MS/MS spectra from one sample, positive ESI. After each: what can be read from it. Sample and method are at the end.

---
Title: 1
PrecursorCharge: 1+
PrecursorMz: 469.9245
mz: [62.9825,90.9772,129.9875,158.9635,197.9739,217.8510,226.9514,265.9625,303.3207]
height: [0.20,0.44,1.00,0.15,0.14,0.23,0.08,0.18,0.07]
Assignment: Reads as inorganic or metal-containing ion. Confidence 0.80. Observed at 13.5 min.

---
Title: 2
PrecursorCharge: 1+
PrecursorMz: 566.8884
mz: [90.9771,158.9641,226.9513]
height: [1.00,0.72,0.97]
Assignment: Reads as inorganic or metal-containing ion. Confidence 0.80. Observed at 13.6 min.

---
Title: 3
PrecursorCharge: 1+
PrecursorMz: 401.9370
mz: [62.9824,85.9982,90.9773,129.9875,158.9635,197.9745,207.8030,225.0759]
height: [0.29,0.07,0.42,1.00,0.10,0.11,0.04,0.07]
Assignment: Reads as inorganic or metal-containing ion. Confidence 0.80. Observed at 13.6 min.

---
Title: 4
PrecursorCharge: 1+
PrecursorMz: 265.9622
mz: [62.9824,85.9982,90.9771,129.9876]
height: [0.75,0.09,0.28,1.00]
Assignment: Reads as inorganic or metal-containing ion. Confidence 0.80. Observed at 13.5 min.

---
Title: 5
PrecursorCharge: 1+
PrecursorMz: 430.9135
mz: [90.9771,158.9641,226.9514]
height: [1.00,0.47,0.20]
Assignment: Reads as salt cluster ion (C6H6O12Na7+). Confidence 0.84. Observed at 13.5 min.

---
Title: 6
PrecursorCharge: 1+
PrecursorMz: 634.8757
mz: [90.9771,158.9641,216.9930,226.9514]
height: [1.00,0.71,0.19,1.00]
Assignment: Reads as inorganic or metal-containing ion. Confidence 0.80. Observed at 13.5 min.

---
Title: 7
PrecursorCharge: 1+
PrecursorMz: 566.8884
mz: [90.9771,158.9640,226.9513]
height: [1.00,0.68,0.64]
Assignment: Reads as inorganic or metal-containing ion. Confidence 0.80. Observed at 13.5 min.

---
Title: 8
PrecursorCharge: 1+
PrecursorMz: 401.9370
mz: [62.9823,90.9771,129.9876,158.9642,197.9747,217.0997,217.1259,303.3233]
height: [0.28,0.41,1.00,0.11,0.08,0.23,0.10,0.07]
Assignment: Reads as inorganic or metal-containing ion. Confidence 0.80. Observed at 13.5 min.

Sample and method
MS platform: Q Exactive HF
Preparation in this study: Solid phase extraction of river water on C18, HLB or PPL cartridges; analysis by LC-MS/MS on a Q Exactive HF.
Run type: pooled QC
Study: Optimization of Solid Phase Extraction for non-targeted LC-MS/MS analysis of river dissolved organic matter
